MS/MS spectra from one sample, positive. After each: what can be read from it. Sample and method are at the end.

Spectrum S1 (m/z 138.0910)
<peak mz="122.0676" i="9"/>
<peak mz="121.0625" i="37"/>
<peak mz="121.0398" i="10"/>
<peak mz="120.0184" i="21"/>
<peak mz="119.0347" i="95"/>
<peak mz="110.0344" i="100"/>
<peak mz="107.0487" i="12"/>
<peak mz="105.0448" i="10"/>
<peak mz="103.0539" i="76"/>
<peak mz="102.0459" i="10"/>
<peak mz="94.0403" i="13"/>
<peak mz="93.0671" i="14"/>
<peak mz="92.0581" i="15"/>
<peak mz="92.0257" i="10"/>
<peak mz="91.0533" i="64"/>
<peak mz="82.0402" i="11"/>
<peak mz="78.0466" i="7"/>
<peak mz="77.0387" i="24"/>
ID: The ion is C8H12NO+. Eluted at 27 s.

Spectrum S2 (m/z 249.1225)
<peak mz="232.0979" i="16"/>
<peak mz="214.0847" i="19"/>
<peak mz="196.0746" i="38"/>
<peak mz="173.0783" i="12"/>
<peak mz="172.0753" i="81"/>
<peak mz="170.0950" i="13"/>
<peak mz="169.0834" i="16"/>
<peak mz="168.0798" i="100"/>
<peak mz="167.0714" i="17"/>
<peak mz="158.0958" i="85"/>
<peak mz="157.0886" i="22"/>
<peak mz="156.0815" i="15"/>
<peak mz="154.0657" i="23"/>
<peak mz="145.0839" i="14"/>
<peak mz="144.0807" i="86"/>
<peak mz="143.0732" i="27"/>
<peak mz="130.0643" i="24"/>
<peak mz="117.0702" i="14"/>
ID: Ion C13H17N2O3+, likely [M+H]+ of C13H16N2O3; structure open. Eluted at 184 s.
Peak formulas, by exact mass: 214.0847 C13H12NO2+ | 196.0746 C13H10NO+ | 172.0753 C11H10NO+ | 170.0950 C12H12N+ | 168.0798 C12H10N+ | 158.0958 C11H12N+ | 157.0886 C11H11N+• | 144.0807 C10H10N+ | 143.0732 C10H9N+• | 130.0643 C9H8N+ | 117.0702 C9H9+
Ranked candidates for C13H16N2O3 [M+H]+: 2-amino-3-[2-(2-hydroxyethyl)-1H-indol-3-yl]propanoic acid, NC(Cc1c(CCO)[nH]c2ccccc12)C(=O)O: 26% | NC(CC12COCC1Nc1ccccc12)C(=O)O: 6% | NC(CC12CCOC1Nc1ccccc12)C(=O)O: 4% | NC(CC12OCCC1Nc1ccccc12)C(=O)O: 4% | other: 60%

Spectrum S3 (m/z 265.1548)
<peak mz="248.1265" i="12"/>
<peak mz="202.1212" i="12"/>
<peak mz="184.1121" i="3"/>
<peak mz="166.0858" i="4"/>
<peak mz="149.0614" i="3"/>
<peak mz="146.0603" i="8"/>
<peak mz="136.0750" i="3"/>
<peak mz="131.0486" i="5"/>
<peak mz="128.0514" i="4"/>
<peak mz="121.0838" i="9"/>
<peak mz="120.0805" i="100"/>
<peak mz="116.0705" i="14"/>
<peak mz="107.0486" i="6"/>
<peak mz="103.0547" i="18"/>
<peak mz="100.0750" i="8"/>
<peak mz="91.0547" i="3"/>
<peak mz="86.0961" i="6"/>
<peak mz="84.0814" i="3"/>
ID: Likely 2-(5-aminopentanoylamino)-3-phenylpropanoic acid, NCCCCC(=O)NC(Cc1ccccc1)C(=O)O (C14H20N2O3, [M+H]+). Class: Carboxylic acids and derivatives. Eluted at 197 s.
Peak formulas, by exact mass: 248.1265 C14H18NO3+ | 202.1212 C13H16NO+ | 166.0858 C9H12NO2+ | 146.0603 C9H8NO+ | 131.0486 C9H7O+ | 120.0805 C8H10N+ phenylalanine immonium | 116.0705 C5H10NO2+ | 107.0486 C7H7O+ | 103.0547 C8H7+ | 100.0750 C5H10NO+ | 86.0961 C5H12N+
Ranked candidates for C14H20N2O3 [M+H]+: 2-(5-aminopentanoylamino)-3-phenylpropanoic acid, NCCCCC(=O)NC(Cc1ccccc1)C(=O)O: 73% | other: 27%

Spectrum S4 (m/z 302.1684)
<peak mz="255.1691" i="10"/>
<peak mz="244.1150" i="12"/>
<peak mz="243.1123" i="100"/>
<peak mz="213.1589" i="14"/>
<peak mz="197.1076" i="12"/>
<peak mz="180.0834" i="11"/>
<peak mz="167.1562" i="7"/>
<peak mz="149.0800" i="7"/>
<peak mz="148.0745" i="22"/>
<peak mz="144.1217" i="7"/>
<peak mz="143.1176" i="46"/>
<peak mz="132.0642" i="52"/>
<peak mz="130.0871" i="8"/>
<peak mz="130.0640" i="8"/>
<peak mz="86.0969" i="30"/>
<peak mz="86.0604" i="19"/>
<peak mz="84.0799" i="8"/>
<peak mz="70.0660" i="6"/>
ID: Fragments with one fitting formula: 143.1176 C7H15N2O+, 130.0640 C9H8N+, 86.0969 C5H12N+, 86.0604 C4H8NO+, 84.0799 C5H10N+. Eluted at 176 s.

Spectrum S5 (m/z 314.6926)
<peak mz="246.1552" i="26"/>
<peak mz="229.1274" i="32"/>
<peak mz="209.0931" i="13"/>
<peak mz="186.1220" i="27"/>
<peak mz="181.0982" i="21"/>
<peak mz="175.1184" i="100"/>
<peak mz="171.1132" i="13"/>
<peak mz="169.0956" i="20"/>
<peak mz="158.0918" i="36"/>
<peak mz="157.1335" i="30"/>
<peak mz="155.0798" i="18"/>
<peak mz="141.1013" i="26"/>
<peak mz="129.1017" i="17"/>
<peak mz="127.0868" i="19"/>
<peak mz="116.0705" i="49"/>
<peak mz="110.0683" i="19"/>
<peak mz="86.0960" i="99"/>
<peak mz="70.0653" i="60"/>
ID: Fragments with one fitting formula: 86.0960 C5H12N+, 70.0653 C4H8N+. Eluted at 182 s.

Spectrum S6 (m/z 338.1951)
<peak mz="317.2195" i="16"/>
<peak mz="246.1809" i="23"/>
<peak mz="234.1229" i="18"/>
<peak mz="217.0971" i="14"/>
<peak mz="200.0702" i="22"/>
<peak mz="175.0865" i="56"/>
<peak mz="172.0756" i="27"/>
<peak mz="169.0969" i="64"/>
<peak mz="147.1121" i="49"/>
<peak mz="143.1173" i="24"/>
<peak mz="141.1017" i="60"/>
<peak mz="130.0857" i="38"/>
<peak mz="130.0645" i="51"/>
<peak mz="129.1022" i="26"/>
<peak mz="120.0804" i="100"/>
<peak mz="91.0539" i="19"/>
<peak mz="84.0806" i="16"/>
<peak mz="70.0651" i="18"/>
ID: Fragments with one fitting formula: 147.1121 C6H15N2O2+, 143.1173 C7H15N2O+, 141.1017 C7H13N2O+, 130.0857 C6H12NO2+, 130.0645 C9H8N+, 129.1022 C6H13N2O+, 120.0804 C8H10N+, 91.0539 C7H7+, 84.0806 C5H10N+, 70.0651 C4H8N+. Eluted at 200 s.

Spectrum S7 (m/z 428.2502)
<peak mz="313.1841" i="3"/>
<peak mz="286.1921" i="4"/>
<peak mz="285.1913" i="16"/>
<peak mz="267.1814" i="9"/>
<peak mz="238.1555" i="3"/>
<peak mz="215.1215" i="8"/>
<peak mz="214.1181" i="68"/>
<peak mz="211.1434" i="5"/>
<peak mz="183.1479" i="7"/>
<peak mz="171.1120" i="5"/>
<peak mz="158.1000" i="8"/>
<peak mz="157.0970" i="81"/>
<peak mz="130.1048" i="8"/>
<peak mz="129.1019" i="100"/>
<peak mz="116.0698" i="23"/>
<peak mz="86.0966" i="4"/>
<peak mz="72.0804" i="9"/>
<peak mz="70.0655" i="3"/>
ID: [M+H]+ of C19H33N5O6; a weak lead is CC(C)C(NC(=O)CN)C(=O)NCC(=O)NC(C(=O)N1CCCC1C(=O)O)C(C)C or something close to it. Class: Polypeptides. Eluted at 202 s.
Peak formulas, by exact mass: 285.1913 C13H25N4O3+ | 267.1814 C13H23N4O2+ | 214.1181 C9H16N3O3+ | 211.1434 C11H19N2O2+ | 183.1479 C10H19N2O+ | 171.1120 C8H15N2O2+ | 157.0970 C7H13N2O2+ | 129.1019 C6H13N2O+ | 116.0698 C5H10NO2+ | 86.0966 C5H12N+ | 72.0804 C4H10N+
Ranked candidates for C19H33N5O6 [M+H]+: CC(C)C(NC(=O)CN)C(=O)NCC(=O)NC(C(=O)N1CCCC1C(=O)O)C(C)C: 61% | other: 39%

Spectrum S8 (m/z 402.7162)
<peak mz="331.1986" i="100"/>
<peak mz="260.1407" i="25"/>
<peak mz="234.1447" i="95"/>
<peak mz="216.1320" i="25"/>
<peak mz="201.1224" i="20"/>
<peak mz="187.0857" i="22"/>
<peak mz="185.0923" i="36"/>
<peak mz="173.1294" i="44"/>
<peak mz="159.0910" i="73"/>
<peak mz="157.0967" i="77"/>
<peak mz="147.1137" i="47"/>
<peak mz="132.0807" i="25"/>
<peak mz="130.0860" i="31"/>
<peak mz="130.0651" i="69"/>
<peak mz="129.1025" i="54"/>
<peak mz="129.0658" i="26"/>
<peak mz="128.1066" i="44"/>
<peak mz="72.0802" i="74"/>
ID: Fragments with one fitting formula: 159.0910 C10H11N2+, 157.0967 C7H13N2O2+, 132.0807 C9H10N+, 130.0860 C6H12NO2+, 130.0651 C9H8N+, 129.1025 C6H13N2O+, 129.0658 C5H9N2O2+, 128.1066 C7H14NO+, 72.0802 C4H10N+. Eluted at 198 s.

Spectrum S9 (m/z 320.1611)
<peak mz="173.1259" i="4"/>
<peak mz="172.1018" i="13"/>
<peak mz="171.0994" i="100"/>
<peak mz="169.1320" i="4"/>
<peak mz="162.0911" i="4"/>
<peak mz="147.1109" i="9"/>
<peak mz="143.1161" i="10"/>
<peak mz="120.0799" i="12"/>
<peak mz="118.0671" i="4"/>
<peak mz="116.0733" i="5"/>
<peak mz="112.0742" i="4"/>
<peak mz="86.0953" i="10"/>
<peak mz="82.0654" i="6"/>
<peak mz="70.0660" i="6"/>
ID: [M+H]+ of C16H21N3O4; a weak lead is Pro-Phe-Gly, O=C(O)CNC(=O)C(Cc1ccccc1)NC(=O)C1CCCN1 or something close to it. Class: Polypeptides. A better scan would help confirm this. Eluted at 203 s.
Peak formulas, by exact mass: 162.0911 C10H12NO+ | 120.0799 C8H10N+ | 86.0953 C5H12N+ | 82.0654 C5H8N+
Ranked candidates for C16H21N3O4 [M+H]+: Pro-Phe-Gly, O=C(O)CNC(=O)C(Cc1ccccc1)NC(=O)C1CCCN1: 65% | other: 35%

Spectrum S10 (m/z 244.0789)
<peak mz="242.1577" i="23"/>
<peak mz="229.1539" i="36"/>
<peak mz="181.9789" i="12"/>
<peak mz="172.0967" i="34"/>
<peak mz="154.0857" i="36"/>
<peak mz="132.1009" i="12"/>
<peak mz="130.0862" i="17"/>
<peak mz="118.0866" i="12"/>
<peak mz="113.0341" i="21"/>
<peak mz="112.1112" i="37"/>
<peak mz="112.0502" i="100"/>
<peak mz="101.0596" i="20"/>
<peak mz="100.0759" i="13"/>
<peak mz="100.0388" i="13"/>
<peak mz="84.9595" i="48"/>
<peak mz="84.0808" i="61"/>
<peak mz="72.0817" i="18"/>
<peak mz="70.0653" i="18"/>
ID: The ion is C8H15NNaO6+. This ion alone may not settle the call. Eluted at 16 s.

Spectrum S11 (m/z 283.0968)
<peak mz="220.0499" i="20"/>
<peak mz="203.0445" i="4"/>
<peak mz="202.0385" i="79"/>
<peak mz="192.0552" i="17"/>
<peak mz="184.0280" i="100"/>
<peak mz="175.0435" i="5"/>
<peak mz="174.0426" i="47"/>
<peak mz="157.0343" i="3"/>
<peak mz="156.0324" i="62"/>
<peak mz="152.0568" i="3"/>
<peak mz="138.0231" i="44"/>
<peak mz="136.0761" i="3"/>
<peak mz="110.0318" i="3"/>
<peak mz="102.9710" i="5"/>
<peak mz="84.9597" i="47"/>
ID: Probably not a sample metabolite as such: calcium adduct ion, CaC11H19N2O4+. Eluted at 74 s.

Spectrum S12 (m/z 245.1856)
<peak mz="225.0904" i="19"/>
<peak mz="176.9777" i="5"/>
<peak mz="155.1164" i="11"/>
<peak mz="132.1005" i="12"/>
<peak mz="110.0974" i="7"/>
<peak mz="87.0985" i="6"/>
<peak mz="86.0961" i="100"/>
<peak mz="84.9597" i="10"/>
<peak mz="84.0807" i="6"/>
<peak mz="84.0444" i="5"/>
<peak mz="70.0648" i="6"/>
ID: [M+H]+ of C12H24N2O3; a weak lead is H-Leu-Ile-OH, CCC(C)C(NC(=O)C(N)CC(C)C)C(=O)O or something close to it. A better scan would help confirm this. Eluted at 207 s.
Peak formulas, by exact mass: 86.0961 C5H12N+ | 84.0807 C5H10N+ | 84.0444 C4H6NO+ | 70.0648 C4H8N+

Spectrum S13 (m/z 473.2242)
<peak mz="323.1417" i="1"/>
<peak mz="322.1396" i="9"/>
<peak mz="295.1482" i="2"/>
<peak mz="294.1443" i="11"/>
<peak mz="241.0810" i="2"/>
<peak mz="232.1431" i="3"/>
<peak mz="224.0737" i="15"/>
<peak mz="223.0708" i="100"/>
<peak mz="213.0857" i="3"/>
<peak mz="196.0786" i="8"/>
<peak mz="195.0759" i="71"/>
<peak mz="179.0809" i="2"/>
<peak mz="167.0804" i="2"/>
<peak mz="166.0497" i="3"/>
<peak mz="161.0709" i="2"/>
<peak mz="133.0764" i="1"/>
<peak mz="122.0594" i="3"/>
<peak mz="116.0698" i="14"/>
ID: Ion formula probably C20H33N4O9+. This ion alone may not settle the call. Eluted at 185 s.
Peak formulas, by exact mass: 322.1396 C15H20N3O5+ | 294.1443 C14H20N3O4+ | 223.0708 C10H11N2O4+ | 195.0759 C9H11N2O3+ | 116.0698 C5H10NO2+

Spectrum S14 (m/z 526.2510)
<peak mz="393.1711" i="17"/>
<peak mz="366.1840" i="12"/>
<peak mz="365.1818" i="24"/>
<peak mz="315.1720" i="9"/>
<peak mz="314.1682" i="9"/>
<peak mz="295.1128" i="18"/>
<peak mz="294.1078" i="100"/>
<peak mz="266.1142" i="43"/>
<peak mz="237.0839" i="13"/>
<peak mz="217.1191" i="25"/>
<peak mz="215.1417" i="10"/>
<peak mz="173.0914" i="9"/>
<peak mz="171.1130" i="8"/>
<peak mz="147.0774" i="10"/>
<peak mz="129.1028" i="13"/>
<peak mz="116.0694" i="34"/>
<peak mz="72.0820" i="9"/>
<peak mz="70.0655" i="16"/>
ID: Fragments with one fitting formula: 173.0914 C7H13N2O3+, 70.0655 C4H8N+. Eluted at 206 s.

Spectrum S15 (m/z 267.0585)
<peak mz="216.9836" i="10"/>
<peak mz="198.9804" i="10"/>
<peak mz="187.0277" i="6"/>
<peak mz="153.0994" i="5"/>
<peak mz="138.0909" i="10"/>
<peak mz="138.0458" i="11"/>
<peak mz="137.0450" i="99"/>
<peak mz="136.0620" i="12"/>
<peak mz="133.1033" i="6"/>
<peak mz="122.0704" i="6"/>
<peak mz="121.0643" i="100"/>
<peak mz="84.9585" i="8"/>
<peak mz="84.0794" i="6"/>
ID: Ranked ion formulas (unconfirmed): C9H12N2NaO6+, score 0.11. Eluted at 34 s.

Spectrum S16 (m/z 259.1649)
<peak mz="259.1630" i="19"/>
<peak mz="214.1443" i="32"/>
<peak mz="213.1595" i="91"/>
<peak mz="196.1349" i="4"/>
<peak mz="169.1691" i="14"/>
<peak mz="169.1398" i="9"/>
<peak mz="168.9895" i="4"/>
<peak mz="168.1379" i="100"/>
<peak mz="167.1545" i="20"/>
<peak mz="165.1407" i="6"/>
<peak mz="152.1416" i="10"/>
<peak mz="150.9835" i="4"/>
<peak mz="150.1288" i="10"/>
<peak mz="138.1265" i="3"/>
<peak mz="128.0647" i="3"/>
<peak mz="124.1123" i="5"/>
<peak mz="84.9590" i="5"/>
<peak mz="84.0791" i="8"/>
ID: Ion C12H23N2O4+, likely [M+H]+ of C12H22N2O4; structure open. A better scan would help confirm this. Eluted at 24 s.
Peak formulas, by exact mass: 259.1630 C12H23N2O4+ precursor | 213.1595 C11H21N2O2+ | 169.1691 C10H21N2+ | 168.1379 C10H18NO+ | 167.1545 C10H19N2+ | 124.1123 C8H14N+

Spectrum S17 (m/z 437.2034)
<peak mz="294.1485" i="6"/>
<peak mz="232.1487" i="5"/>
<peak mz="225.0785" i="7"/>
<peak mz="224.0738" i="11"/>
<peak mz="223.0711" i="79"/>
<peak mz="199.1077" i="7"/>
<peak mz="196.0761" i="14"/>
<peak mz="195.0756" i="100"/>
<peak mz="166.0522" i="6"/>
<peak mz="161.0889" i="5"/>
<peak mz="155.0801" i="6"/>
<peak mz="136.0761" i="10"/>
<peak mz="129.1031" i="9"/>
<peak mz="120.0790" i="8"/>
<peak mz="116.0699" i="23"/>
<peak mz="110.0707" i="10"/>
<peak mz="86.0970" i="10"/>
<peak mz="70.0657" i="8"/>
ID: Ion formula probably C20H29N4O7+. Eluted at 201 s.
Peak formulas, by exact mass: 294.1485 C19H20NO2+ | 223.0711 C10H11N2O4+ | 199.1077 C9H15N2O3+ | 195.0756 C9H11N2O3+ | 155.0801 C7H11N2O2+ | 136.0761 C8H10NO+ | 116.0699 C5H10NO2+ | 110.0707 C5H8N3+ | 86.0970 C5H12N+ | 70.0657 C4H8N+

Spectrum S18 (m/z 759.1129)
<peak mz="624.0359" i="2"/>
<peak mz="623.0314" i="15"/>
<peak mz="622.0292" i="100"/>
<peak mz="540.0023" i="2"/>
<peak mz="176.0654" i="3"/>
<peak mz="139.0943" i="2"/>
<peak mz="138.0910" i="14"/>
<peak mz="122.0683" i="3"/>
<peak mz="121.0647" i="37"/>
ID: Fragments with one fitting formula: 138.0910 C8H12NO+, 121.0647 C8H9O+. Eluted at 35 s.

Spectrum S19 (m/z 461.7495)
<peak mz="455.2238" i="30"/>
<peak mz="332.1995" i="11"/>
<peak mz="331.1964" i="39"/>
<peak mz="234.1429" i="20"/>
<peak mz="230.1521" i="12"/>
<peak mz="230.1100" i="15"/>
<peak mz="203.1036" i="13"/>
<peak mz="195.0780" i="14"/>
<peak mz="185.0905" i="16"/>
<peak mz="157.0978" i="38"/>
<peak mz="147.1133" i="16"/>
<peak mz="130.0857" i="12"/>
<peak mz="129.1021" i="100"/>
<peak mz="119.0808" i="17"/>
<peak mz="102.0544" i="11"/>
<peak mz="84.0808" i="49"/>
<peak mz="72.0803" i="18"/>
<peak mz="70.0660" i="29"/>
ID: Fragments with one fitting formula: 130.0857 C6H12NO2+, 129.1021 C6H13N2O+, 119.0808 C4H11N2O2+, 102.0544 C4H8NO2+, 84.0808 C5H10N+, 72.0803 C4H10N+. Eluted at 187 s.

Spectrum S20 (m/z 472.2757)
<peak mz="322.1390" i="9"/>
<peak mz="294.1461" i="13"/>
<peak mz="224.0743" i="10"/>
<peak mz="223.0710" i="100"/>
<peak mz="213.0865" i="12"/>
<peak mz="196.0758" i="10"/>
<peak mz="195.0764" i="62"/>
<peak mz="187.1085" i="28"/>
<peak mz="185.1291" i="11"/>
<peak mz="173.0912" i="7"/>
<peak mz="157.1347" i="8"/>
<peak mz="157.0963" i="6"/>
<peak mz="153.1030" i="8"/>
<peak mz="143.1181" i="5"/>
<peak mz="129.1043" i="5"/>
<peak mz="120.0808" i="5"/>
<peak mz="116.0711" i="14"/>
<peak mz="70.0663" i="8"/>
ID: Ion C21H38N5O7+, likely [M+H]+ of C21H37N5O7; structure open. Class: Polypeptides. A better scan would help confirm this. Eluted at 192 s.
Peak formulas, by exact mass: 294.1461 C16H22O5+• | 223.0710 C10H11N2O4+ | 213.0865 C9H13N2O4+ | 196.0758 C13H10NO+ | 195.0764 C9H11N2O3+ | 173.0912 C7H13N2O3+ | 157.0963 C7H13N2O2+ | 143.1181 C7H15N2O+ | 120.0808 C8H10N+ | 116.0711 C5H10NO2+

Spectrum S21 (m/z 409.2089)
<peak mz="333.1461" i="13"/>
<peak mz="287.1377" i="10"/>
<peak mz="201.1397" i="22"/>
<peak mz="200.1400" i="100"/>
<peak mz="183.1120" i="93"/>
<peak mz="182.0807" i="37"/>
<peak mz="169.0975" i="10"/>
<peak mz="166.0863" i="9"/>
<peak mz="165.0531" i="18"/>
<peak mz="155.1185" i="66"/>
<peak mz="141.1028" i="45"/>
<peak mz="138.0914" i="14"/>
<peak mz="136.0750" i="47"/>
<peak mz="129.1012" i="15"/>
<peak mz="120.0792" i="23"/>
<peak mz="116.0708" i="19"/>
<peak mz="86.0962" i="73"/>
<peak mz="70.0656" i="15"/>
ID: [M+H]+ of C19H28N4O6; a weak lead is Asn-Leu-Tyr, CC(C)CC(NC(=O)C(N)CC(N)=O)C(=O)NC(Cc1ccc(O)cc1)C(=O)O or something close to it. Eluted at 202 s.
Peak formulas, by exact mass: 287.1377 C16H19N2O3+ | 183.1120 C9H15N2O2+ | 182.0807 C9H12NO3+ | 169.0975 C8H13N2O2+ | 166.0863 C9H12NO2+ | 165.0531 C7H7N3O2+• | 141.1028 C7H13N2O+ | 138.0914 C8H12NO+ | 136.0750 C8H10NO+ | 129.1012 C6H13N2O+ | 116.0708 C5H10NO2+ | 86.0962 C5H12N+ | 70.0656 C4H8N+
Ranked candidates for C19H28N4O6 [M+H]+: Asn-Leu-Tyr, CC(C)CC(NC(=O)C(N)CC(N)=O)C(=O)NC(Cc1ccc(O)cc1)C(=O)O: 42% | Asn-Ile-Tyr, CCC(C)C(NC(=O)C(N)CC(N)=O)C(=O)NC(Cc1ccc(O)cc1)C(=O)O: 10% | other: 48%

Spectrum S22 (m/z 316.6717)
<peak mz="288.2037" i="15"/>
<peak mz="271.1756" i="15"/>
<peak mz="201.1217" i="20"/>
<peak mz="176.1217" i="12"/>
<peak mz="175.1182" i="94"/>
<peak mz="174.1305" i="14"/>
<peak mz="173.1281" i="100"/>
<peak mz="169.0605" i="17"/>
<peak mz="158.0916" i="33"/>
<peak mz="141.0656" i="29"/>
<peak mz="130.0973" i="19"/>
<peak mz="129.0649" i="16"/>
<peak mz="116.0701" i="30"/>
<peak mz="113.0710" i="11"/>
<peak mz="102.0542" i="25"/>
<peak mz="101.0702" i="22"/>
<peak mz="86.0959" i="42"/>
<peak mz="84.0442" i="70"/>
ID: Fragments with one fitting formula: 116.0701 C5H10NO2+, 113.0710 C5H9N2O+, 102.0542 C4H8NO2+, 101.0702 C4H9N2O+, 86.0959 C5H12N+, 84.0442 C4H6NO+. Eluted at 175 s.

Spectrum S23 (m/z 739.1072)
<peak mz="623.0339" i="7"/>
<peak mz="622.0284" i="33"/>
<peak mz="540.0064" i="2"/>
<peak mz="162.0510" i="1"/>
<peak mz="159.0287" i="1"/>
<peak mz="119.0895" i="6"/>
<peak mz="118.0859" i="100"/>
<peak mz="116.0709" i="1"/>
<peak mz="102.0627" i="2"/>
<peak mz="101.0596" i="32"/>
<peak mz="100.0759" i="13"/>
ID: Ranked ion formulas (unconfirmed): C22H32N2O24P+, score 0.08. Fragments with one fitting formula: 118.0859 C5H12NO2+, 101.0596 C5H9O2+, 100.0759 C5H10NO+. Eluted at 19 s.

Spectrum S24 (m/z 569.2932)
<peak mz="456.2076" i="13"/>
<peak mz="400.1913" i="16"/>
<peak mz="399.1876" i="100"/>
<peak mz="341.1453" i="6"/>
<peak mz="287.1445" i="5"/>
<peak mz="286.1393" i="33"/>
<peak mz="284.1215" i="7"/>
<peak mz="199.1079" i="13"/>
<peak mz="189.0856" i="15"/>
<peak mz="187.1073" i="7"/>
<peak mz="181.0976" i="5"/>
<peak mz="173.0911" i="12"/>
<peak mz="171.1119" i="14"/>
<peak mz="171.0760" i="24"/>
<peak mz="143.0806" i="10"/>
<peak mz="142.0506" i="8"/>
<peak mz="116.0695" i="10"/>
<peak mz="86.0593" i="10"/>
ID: Ion formula probably C25H41N6O9+. Eluted at 190 s.
Peak formulas, by exact mass: 456.2076 C19H30N5O8+ | 341.1453 C14H21N4O6+ | 286.1393 C12H20N3O5+ | 199.1079 C9H15N2O3+ | 189.0856 C7H13N2O4+ | 187.1073 C8H15N2O3+ | 181.0976 C9H13N2O2+ | 173.0911 C7H13N2O3+ | 171.1119 C8H15N2O2+ | 171.0760 C7H11N2O3+ | 143.0806 C6H11N2O2+ | 116.0695 C5H10NO2+ | 86.0593 C4H8NO+

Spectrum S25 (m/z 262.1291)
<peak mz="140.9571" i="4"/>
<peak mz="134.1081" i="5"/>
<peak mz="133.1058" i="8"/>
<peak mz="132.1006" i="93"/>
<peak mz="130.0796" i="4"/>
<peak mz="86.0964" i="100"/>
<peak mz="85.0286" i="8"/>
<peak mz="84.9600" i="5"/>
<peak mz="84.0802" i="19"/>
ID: Ion formula probably C11H20NO6+. Eluted at 32 s.
Peak formulas, by exact mass: 132.1006 C6H14NO2+ | 86.0964 C5H12N+ | 85.0286 C4H5O2+ | 84.0802 C5H10N+

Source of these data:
Species: Acinonyx jubatus
MS platform: maXis
Preparation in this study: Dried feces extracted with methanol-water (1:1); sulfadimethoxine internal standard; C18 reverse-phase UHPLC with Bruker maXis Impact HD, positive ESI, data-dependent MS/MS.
Health: healthy
Treatment: diet change to new meat diet
Time: Pre-transition
Material: feces
Method: C18 positive ESI maXis
Data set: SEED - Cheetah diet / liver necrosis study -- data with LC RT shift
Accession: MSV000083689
